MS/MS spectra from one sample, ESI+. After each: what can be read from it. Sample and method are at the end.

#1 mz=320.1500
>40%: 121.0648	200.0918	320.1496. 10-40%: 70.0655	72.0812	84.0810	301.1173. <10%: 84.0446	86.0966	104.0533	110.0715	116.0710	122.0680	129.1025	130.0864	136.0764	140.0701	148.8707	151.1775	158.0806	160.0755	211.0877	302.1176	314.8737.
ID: Candidate ion formulas, none certain: C17H22NO5+, score 0.51; C14H26NO5S+, score 0.13. If right, neutral C17H21NO5, [M+H]+. Small ions: 116.0710 C5H10NO2+, 86.0966 C5H12N+, 84.0810 C5H10N+, 84.0446 C4H6NO+, 72.0812 C4H10N+, 70.0655 C4H8N+. Often a marker: 70.0655 (proline immonium); isomers are possible. Retention 0.7 min.

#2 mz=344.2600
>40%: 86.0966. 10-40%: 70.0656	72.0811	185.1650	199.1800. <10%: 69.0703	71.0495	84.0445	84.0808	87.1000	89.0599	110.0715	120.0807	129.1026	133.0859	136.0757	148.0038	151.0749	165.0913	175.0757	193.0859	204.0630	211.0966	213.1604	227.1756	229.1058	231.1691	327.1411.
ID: Small ions: 120.0807 C8H10N+, 86.0966 C5H12N+, 84.0808 C5H10N+, 72.0811 C4H10N+, 70.0656 C4H8N+. Often a marker: 86.0966 (leucine or isoleucine immonium); isomers are possible. Retention 2.3 min.

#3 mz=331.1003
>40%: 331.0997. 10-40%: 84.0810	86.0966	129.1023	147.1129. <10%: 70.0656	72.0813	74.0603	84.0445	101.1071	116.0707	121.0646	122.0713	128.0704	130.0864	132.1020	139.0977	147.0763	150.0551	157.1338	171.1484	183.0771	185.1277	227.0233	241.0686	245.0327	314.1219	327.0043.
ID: Candidate ion formulas, none certain: C10H15N6O7+, score 0.21; C8H20N4O8P+, score 0.19. Small ions: 116.0707 C5H10NO2+, 101.1071 C5H13N2+, 86.0966 C5H12N+, 84.0810 C5H10N+, 84.0445 C4H6NO+, 74.0603 C3H8NO+, 72.0813 C4H10N+, 70.0656 C4H8N+. Often a marker: 86.0966 (leucine or isoleucine immonium), 84.0810 (lysine or pipecolate immonium), 84.0445 (glutamate or glutamine fragment); isomers are possible. Retention 0.4 min.

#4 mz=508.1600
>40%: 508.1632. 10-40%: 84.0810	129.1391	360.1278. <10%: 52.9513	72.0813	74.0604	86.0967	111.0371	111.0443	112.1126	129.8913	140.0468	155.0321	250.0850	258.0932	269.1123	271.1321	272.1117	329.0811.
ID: Ion formula probably C18H31NNaO14+. This ion alone may not settle the call. (p = 0.83). Retention 0.3 min.

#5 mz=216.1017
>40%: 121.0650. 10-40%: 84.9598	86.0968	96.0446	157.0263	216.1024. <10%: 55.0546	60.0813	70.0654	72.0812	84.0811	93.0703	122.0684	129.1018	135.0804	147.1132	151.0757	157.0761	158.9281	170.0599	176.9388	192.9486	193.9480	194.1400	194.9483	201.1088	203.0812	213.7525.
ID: Ion C13H14NO2+, likely [M+H]+ of C13H13NO2; structure open. (p = 0.77). Retention 0.7 min.

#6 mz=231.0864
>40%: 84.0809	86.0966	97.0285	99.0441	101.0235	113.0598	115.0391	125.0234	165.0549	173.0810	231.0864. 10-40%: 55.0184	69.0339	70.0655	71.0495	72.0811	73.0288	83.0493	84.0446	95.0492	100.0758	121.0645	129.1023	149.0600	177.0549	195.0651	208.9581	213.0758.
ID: Mass differences fit H2O to 213.0758, 2 H2O to 195.0651, C5H8O4 to 99.0441, C6H10O5 to 69.0339. Small ions: 115.0391 C5H7O3+, 101.0235 C4H5O3+, 84.0809 C5H10N+, 84.0446 C4H6NO+, 73.0288 C3H5O2+, 72.0811 C4H10N+, 70.0655 C4H8N+, 55.0184 C3H3O+. Often a marker: 84.0809 (lysine or pipecolate immonium), 84.0446 (glutamate or glutamine fragment), 70.0655 (proline immonium); isomers are possible. Retention 0.5 min.

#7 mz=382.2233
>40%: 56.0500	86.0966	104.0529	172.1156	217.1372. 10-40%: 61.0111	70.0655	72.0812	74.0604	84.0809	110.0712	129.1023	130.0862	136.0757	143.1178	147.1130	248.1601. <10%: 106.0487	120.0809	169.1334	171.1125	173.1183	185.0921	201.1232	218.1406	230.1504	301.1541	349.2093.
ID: Small ions: 120.0809 C8H10N+, 86.0966 C5H12N+, 84.0809 C5H10N+, 74.0604 C3H8NO+, 72.0812 C4H10N+, 70.0655 C4H8N+, 56.0500 C3H6N+. Often a marker: 86.0966 (leucine or isoleucine immonium), 84.0809 (lysine or pipecolate immonium), 70.0655 (proline immonium); isomers are possible. Retention 2.1 min.

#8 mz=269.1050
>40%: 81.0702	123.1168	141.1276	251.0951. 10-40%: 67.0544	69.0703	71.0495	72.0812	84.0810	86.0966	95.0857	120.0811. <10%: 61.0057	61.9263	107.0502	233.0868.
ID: Candidate ion formulas, none certain: C13H18ClN2O2+, score 0.81; C12H18N2O3P+, score 0.09. If right, neutral C13H17ClN2O2, [M+H]+. Assuming C13H18ClN2O2+: peaks explained: 251.0951 C13H16ClN2O+, 141.1276 C9H17O+, 123.1168 C9H15+, 120.0811 C8H10N+, 86.0966 C5H12N+, 81.0702 C6H9+. Mass differences fit H2O to 251.0951. Retention 1.3 min.

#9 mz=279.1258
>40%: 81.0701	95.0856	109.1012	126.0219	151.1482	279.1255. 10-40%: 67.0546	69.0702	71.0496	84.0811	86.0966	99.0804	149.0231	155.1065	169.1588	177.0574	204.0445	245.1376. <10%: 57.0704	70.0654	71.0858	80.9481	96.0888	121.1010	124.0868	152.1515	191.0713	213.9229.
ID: Candidate ion formulas, none certain: C15H20ClN2O+, score 0.66; C14H20N2O2P+, score 0.09. If right, neutral C15H19ClN2O, [M+H]+. Assuming C15H20ClN2O+: fragment formulas: 151.1482 C11H19+, 109.1012 C8H13+, 95.0856 C7H11+, 86.0966 C5H12N+, 81.0701 C6H9+, 71.0496 C4H7O+. Retention 2.3 min.

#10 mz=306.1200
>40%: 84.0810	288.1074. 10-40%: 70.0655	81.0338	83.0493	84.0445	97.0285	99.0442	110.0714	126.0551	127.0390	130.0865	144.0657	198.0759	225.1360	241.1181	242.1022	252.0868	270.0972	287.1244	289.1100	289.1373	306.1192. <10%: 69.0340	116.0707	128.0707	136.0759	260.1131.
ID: Candidate ion formulas, none certain: C12H20NO8+, score 0.57. Mass differences fit 3 H2O to 252.0868, C6H10O5 to 144.0657, C6H8O6 to 130.0865, C6H12O6 to 126.0551. Small ions: 144.0657 C6H10NO3+, 116.0707 C5H10NO2+, 84.0810 C5H10N+, 84.0445 C4H6NO+, 70.0655 C4H8N+. Often a marker: 84.0810 (lysine or pipecolate immonium), 70.0655 (proline immonium); isomers are possible. Retention 0.3 min.

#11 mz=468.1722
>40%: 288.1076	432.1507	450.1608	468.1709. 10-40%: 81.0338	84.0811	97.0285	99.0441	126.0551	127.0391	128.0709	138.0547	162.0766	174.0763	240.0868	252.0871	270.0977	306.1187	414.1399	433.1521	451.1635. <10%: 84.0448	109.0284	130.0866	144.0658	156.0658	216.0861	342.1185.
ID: Main product ions: 450.1608 C18H28NO12+, 432.1507 C18H26NO11+. Ion formula probably C18H30NO13+. (p = 0.52). Retention 0.3 min.

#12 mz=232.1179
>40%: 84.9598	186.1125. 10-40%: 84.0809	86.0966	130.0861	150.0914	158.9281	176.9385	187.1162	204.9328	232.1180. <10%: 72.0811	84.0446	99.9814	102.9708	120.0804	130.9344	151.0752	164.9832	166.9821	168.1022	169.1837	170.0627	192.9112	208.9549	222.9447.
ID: Ion formula probably C10H18NO5+. This ion alone may not settle the call. (p = 0.85). Retention 1.0 min.

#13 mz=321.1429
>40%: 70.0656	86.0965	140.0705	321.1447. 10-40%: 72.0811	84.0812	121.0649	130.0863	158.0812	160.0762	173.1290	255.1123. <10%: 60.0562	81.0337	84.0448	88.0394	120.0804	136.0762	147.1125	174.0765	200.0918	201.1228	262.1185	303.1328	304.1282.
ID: Main product ions: 160.0762 C10H10NO+, 158.0812 C7H12NO3+, 140.0705 C7H10NO2+, 121.0649 C8H9O+, 86.0965 C5H12N+, 70.0656 C4H8N+. Ion formula probably C16H21N2O5+. (p = 0.59). Retention 0.6 min.

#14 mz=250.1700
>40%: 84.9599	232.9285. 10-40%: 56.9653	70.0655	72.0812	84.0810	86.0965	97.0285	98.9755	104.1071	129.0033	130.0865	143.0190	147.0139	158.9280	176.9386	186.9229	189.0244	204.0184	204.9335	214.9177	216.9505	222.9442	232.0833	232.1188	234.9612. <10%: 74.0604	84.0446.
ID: Small ions: 104.1071 C5H14NO+, 86.0965 C5H12N+, 84.0810 C5H10N+, 74.0604 C3H8NO+, 72.0812 C4H10N+, 70.0655 C4H8N+. Often a marker: 104.1071 (choline), 84.0810 (lysine or pipecolate immonium), 70.0655 (proline immonium); isomers are possible. Retention 0.3 min.

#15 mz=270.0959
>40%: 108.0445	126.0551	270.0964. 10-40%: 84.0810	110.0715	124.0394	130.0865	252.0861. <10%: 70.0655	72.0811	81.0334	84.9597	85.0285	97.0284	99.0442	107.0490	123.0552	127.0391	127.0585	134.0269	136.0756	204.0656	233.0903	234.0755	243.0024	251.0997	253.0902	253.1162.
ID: Candidate ion formulas, none certain: C12H16NO6+, score 0.88; C10H17NNaO6+, score 0.08. If right, neutral C12H15NO6, [M+H]+. Assuming C12H16NO6+: peaks explained: 126.0551 C6H8NO2+, 108.0445 C6H6NO+. Mass differences fit H2O to 252.0861, 2 H2O to 234.0755, C6H10O4 to 124.0394, C6H10O5 to 108.0445. Retention 0.3 min.

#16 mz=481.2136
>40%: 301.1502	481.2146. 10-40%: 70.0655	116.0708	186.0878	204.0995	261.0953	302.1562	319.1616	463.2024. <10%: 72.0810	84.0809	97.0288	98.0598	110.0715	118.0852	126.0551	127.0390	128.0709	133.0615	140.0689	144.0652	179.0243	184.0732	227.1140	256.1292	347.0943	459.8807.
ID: Mass differences fit H2O to 463.2024, C6H10O5 to 319.1616, C6H12O6 to 301.1502. Small ions: 118.0852 C5H12NO2+, 116.0708 C5H10NO2+, 84.0809 C5H10N+, 72.0810 C4H10N+, 70.0655 C4H8N+. Often a marker: 70.0655 (proline immonium); isomers are possible. Retention 0.3 min.

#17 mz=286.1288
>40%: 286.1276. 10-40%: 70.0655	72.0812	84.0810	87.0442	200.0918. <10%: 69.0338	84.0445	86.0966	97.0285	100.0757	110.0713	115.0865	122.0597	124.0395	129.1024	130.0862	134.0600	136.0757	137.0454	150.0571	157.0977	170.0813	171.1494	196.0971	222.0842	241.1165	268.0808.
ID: Small ions: 115.0865 C5H11N2O+, 87.0442 C4H7O2+, 86.0966 C5H12N+, 84.0810 C5H10N+, 84.0445 C4H6NO+, 72.0812 C4H10N+, 70.0655 C4H8N+. Often a marker: 84.0810 (lysine or pipecolate immonium), 70.0655 (proline immonium); isomers are possible. Retention 0.4 min.

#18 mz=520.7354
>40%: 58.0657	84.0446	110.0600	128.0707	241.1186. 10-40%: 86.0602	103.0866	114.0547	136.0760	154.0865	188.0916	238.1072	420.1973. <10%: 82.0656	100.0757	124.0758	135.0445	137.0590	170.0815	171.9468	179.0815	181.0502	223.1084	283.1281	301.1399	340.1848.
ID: Small ions: 114.0547 C5H8NO2+, 103.0866 C4H11N2O+, 86.0602 C4H8NO+, 84.0446 C4H6NO+, 58.0657 C3H8N+. Often a marker: 84.0446 (glutamate or glutamine fragment); isomers are possible. Retention 0.5 min.

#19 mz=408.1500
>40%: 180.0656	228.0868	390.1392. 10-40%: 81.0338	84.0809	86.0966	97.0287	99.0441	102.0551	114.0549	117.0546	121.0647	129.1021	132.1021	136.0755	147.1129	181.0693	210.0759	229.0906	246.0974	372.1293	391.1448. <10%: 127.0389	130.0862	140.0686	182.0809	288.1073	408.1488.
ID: Ion C16H26NO11+, likely [M+H]+ of C16H25NO11; structure open. (p = 0.77). Retention 0.4 min.

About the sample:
Sample origin: Mus musculus
MS platform: Q Exactive
Preparation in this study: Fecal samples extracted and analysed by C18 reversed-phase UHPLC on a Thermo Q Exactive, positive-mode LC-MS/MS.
Sample metadata: material: feces; medium: high-fat diet; strain: C57BL/6N; method: C18 RP UHPLC, Q Exactive, positive mode; time: day 4 of sleep disruption; treatment: control (no sleep disruption); latitude and longitude as deposited: 42.06 N, 87.67 W
Title: ONR MouseStudy
